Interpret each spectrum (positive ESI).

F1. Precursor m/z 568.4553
368.356:1000 "C23H46NO2+"
311.298:268 "C20H39O2+"
369.360:208
312.301:100
102.091:73 "C5H12NO+"
394.373:46 "C25H48NO2+ (loss of C8H14O4)"
123.120:34
328.325:33
370.360:25
Interpretation: Likely formula C33H61NO6 ([M+H]+, ion C33H62NO6+). Retention time: 531 s.
Structure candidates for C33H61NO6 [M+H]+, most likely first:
- CCCCCCCCCCCCCCCCCC(=O)OCCN1C(C)(C)CC(OC(=O)CCC(=O)O)CC1(C)C (in silico) (0.21)
- other (0.79)

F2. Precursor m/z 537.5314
282.281:1000 "C18H36NO+"
283.283:148
281.295:144 "C18H37N2+"
299.307:105 "C18H39N2O+"
300.309:27
Interpretation: [M+H]+ of C34H68N2O2; a weak lead is N-[2-(hexadecanoylamino)ethyl]hexadecanamide, CCCCCCCCCCCCCCCC(=O)NCCNC(=O)CCCCCCCCCCCCCCC or something close to it. Retention time: 696 s.
Structure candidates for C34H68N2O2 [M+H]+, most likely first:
- N-[2-(hexadecanoylamino)ethyl]hexadecanamide, CCCCCCCCCCCCCCCC(=O)NCCNC(=O)CCCCCCCCCCCCCCC (0.68)
- other (0.32)

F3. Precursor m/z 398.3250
352.322:1000 "C22H42NO2+ (loss of CH2O2)"
184.134:330 "C10H18NO2+"
353.325:264
138.130:201 "C9H16N+"
398.325:151 "precursor"
98.059:78 "C5H8NO+"
212.131:70 "C11H18NO3+ (loss of C12H26O)"
166.126:70
230.138:50 "C11H20NO4+ (loss of C12H24)"
128.072:45 "C6H10NO2+"
110.060:44 "C6H8NO+"
354.325:34
185.139:31
156.068:29
284.264:22
Interpretation: Best ion formula, uncertain: C23H44NO4+. Retention time: 432 s.

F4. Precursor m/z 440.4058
340.322:1000 "C21H42NO2+ (loss of C6H12O)"
283.264:694 "C18H35O2+ (loss of C9H19NO)"
341.328:218
440.408:188 "precursor"
284.271:168
300.292:154 "C18H38NO2+ (loss of C9H16O)"
394.371:97 "C25H48NO2+ (loss of C2H6O)"
102.093:50 "C5H12NO+"
395.372:48
Interpretation: Likely formula C27H53NO3 ([M+H]+, ion C27H54NO3+). A better scan would help confirm this. Retention time: 477 s.
Structure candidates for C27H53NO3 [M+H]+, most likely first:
- CCCCCCCCCCCCCCCC(=O)OCCN1C(C)(C)CC(O)CC1(C)C (in silico) (0.15)
- other (0.85)

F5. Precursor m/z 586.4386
474.313:1000 "C28H45NO3P+ (loss of C8H16)"
418.251:304 "C24H37NO3P+ (loss of C12H24)"
475.316:278
530.375:262 "C32H53NO3P+ (loss of C4H8)"
362.188:151 "C20H29NO3P+"
531.378:106
419.253:90
306.126:82 "C16H21NO3P+"
476.319:58
363.191:36
586.433:32
532.385:22
342.216:20
Interpretation: Likely formula C36H60NO3P ([M+H]+, ion C36H61NO3P+). Retention time: 708 s.
Structure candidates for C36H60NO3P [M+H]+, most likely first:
- CCCCN(CCCC)P(=O)(Oc1ccc(C(C)(C)C)cc1C(C)(C)C)Oc1ccc(C(C)(C)C)cc1C(C)(C)C (in silico) (0.11)
- CC(C)(C)c1cc(C(C)(C)C)c(OP(N)(=O)Oc2c(C(C)(C)C)cc(C(C)(C)C)cc2C(C)(C)C)c(C(C)(C)C)c1 (in silico) (0.03)
- other (0.86)

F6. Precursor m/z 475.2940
251.048:1000
307.111:945 "C16H20O4P+ (loss of C12H24)"
363.172:766 "C20H28O4P+ (loss of C8H16)"
364.180:168
308.116:132
252.053:112
147.118:52 "C11H15+"
Interpretation: [M+H]+ of C28H43O4P; best candidate, uncertain: bis(2,4-ditert-butylphenyl) hydrogen phosphate, CC(C)(C)c1ccc(OP(=O)(O)Oc2ccc(C(C)(C)C)cc2C(C)(C)C)c(C(C)(C)C)c1. Retention time: 554 s.
Structure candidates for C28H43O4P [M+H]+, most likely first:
- bis(2,4-ditert-butylphenyl) hydrogen phosphate, CC(C)(C)c1ccc(OP(=O)(O)Oc2ccc(C(C)(C)C)cc2C(C)(C)C)c(C(C)(C)C)c1 (0.57)
- other (0.43)

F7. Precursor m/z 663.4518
495.265:1000 "C30H40O4P+ (loss of C12H24)"
551.328:550 "C34H48O4P+ (loss of C8H16)"
439.202:484 "C26H32O4P+"
496.268:349
552.329:192
440.199:164
383.141:148 "C22H24O4P+"
607.390:136 "C38H56O4P+ (loss of C4H8)"
608.393:67
327.081:54
Interpretation: Likely Tris(2,4-di-tert-butylphenyl)phosphate, CC(C)(C)c1ccc(OP(=O)(Oc2ccc(C(C)(C)C)cc2C(C)(C)C)Oc2ccc(C(C)(C)C)cc2C(C)(C)C)c(C(C)(C)C)c1 (C42H63O4P, [M+H]+). Likely class: Organic phosphoric acids and derivatives. Retention time: 737 s.
Structure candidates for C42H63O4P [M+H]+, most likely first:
- Tris(2,4-di-tert-butylphenyl)phosphate, CC(C)(C)c1ccc(OP(=O)(Oc2ccc(C(C)(C)C)cc2C(C)(C)C)Oc2ccc(C(C)(C)C)cc2C(C)(C)C)c(C(C)(C)C)c1 (0.84)
- other (0.16)

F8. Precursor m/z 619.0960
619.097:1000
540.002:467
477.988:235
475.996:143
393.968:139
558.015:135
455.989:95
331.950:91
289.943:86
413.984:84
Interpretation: Reads as inorganic or metal-containing ion. A better scan would help confirm this. Retention time: 607 s.

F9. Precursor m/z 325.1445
195.081:1000 "C14H11O+ (loss of C6H10O3)"
223.078:834 "C15H11O2+ (loss of C5H10O2)"
205.069:733
167.088:714 "C13H11+ (loss of C7H10O4)"
178.078:547
179.087:387 "C14H11+ (loss of C6H10O4)"
177.071:308 "C14H9+ (loss of C6H12O4)"
233.063:262
196.086:211
206.070:163
194.075:136
152.063:127
224.082:124
165.072:113 "C13H9+ (loss of C7H12O4)"
166.079:111
168.090:79
234.067:76
180.089:73
145.030:62 "C9H5O2+ (loss of C11H16O2)"
105.036:45 "C7H5O+"
176.067:43
Interpretation: Likely formula C20H20O4 ([M+H]+, ion C20H21O4+). Retention time: 424 s.
Structure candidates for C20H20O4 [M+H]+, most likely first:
- diethyl (E)-2,3-diphenylbut-2-enedioate, CCOC(=O)C(=C(C(=O)OCC)c1ccccc1)c1ccccc1 (0.34)
- other (0.66)

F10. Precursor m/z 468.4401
368.354:1000 "C23H46NO2+ (loss of C6H12O)"
311.295:576 "C20H39O2+ (loss of C9H19NO)"
468.442:285 "precursor"
369.356:274
328.324:122 "C20H42NO2+ (loss of C9H16O)"
312.301:109
102.092:76 "C5H12NO+"
370.361:45
329.322:37
Interpretation: [M+H]+ of C29H57NO3; a weak lead is CCCCCCCCCCCCCCCCCC(=O)OCCN1C(C)(C)CC(O)CC1(C)C or something close to it. Likely class: Fatty Acyls. Retention time: 525 s.
Structure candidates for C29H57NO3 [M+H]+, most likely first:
- CCCCCCCCCCCCCCCCCC(=O)OCCN1C(C)(C)CC(O)CC1(C)C (0.63)
- other (0.37)

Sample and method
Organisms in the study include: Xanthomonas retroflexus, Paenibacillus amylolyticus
Mass spectrometer: microTOF LC
Preparation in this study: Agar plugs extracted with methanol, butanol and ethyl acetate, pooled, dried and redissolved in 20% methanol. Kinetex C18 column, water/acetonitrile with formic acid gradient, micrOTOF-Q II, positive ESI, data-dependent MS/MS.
Sample: time: 24 h; extract: pooled methanol, butanol and ethyl acetate; medium: 50% tryptic soy agar
Study: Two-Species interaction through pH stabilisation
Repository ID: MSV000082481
